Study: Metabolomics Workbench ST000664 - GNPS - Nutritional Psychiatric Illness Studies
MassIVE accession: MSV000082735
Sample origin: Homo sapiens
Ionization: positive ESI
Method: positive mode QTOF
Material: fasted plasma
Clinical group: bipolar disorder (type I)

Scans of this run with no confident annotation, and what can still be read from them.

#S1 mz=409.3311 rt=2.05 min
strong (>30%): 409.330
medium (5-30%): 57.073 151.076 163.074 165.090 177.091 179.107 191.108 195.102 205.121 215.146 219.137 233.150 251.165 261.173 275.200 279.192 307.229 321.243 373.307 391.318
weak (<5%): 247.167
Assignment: Best ion formula, uncertain: C25H45O4+. This scan alone may not settle the call.

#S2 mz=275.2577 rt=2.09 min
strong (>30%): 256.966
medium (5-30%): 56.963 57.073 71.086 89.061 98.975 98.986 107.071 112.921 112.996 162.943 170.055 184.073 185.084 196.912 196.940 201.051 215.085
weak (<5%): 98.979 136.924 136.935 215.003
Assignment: By mass alone: 107.071 C4H11O3+, 89.061 C4H9O2+, 71.086 C5H11+.

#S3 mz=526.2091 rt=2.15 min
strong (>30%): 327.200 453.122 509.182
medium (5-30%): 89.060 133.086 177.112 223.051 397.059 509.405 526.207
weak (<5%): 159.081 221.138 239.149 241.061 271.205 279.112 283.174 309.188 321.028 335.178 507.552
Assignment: Precursor loses NH3 to 509.182. By mass alone: 89.060 C4H9O2+. Candidate ion formulas, none certain: C25H36NO9S+ 0.34.

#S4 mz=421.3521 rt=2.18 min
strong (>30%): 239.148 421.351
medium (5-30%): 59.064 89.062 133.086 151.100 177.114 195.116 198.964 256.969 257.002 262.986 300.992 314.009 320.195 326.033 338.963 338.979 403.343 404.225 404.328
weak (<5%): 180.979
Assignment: Best ion formula, uncertain: C23H49O6+. This scan alone may not settle the call.

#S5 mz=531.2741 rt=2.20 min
strong (>30%): 119.086 [C9H11+] 531.273 [C33H39O6+ precursor]
medium (5-30%): 133.065 [C9H9O+] 397.201 [C24H29O5+ (loss of C9H10O)] 411.179 [C24H27O6+ (loss of C9H12)]
weak (<5%): 91.055 111.045 117.070 135.080 235.148 [C18H19+] 237.164 243.102 261.110 263.127 [C15H19O4+] 279.123 307.118 [C16H19O6+] 472.290
Assignment: Best ion formula, uncertain: C33H39O6+. Another ion of the same compound would help confirm this. Confidence 0.87.

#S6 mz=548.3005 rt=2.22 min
strong (>30%): 119.087 [C9H11+] 531.272 [C33H39O6+ (loss of NH3)]
medium (5-30%): 133.065 [C9H9O+] 263.128 [C15H19O4+] 307.118 [C16H19O6+] 397.201 [C24H29O5+ (loss of C9H13NO)] 411.180 [C24H27O6+ (loss of C9H15N)] 548.299 [C33H42NO6+ precursor]
weak (<5%): 91.056 129.056 135.080 235.149 237.164 243.102 261.111 279.122
Assignment: C33H42NO6+; most likely C33H38O6 as [M+NH4]+. No structure assigned. Confidence 0.90.

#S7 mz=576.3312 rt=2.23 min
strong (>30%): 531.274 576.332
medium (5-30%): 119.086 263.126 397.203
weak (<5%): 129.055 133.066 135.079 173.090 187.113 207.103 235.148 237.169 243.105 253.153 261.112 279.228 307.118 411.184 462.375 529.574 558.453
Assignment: Precursor loses C2H7N to 531.274. By mass alone: 119.086 C9H11+.

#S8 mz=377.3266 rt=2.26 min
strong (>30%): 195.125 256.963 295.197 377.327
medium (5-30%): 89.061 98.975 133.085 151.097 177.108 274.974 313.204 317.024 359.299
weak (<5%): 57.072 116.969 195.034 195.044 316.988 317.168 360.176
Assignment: Best ion formula, uncertain: C21H45O5+. Some main peaks are unassigned, so the spectrum may be mixed.

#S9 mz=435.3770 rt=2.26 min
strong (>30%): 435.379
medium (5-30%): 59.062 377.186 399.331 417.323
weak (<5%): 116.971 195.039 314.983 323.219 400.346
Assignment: Best ion formula, uncertain: C23H51N2O5+. Another ion of the same compound would help confirm this.

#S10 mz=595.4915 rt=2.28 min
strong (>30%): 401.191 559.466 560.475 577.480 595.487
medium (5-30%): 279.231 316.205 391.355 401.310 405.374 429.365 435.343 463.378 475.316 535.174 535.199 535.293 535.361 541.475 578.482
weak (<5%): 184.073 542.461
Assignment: Best ion formula, uncertain: C36H67O6+. This scan alone may not settle the call.

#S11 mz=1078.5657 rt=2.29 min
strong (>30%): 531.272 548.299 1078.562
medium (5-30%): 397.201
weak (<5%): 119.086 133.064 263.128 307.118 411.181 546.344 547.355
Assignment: Best ion formula, uncertain: C66H80NO12+. Another ion of the same compound would help confirm this. Some main peaks are unassigned, so the spectrum may be mixed.

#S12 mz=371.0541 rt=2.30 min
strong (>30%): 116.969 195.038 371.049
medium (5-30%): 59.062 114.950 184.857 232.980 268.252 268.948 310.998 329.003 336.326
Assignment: Likely metal adduct ion. This scan alone may not settle the call. Confidence 0.75.

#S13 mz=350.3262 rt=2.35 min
strong (>30%): 151.096 [C6H15O4+ (loss of C13H29N)] 333.299 [C19H41O4+ (loss of NH3)]
medium (5-30%): 89.061 133.086 350.326 [C19H44NO4+ precursor]
weak (<5%): 107.071
Assignment: [M+NH4]+ of C19H40O4; a weak lead is 2-[2-(2-tridecoxyethoxy)ethoxy]ethanol, CCCCCCCCCCCCCOCCOCCOCCO or something close to it. Confidence 0.51.
Ranked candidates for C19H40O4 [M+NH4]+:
- 2-[2-(2-tridecoxyethoxy)ethoxy]ethanol, CCCCCCCCCCCCCOCCOCCOCCO: 51%
- none of these: 49%

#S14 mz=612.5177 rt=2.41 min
strong (>30%): 559.471 [C36H63O4+ (loss of 2 H2O + NH3)] 577.481 [C36H65O5+ (loss of H2O + NH3)] 595.490
medium (5-30%): 279.232 [C18H31O2+] 391.358 [C26H47O2+] 405.374 [C27H49O2+] 435.347 612.517 [C36H70NO6+ precursor]
weak (<5%): 169.123 185.117 263.236 277.212 297.243 315.251 375.363 399.328 403.357 417.339 421.369 463.378 523.447 541.464 [C36H61O3+ (loss of H9NO3)]
Assignment: C36H70NO6+; most likely C36H66O6 as [M+NH4]+. No structure assigned. Confidence 0.86.

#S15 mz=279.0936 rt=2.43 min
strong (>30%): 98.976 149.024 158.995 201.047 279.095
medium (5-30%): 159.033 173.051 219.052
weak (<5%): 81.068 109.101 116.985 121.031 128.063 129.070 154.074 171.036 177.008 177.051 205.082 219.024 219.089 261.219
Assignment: Triphenylphosphine oxide, O=P(c1ccccc1)(c1ccccc1)c1ccccc1 or a close isomer (C18H15OP, [M+H]+).
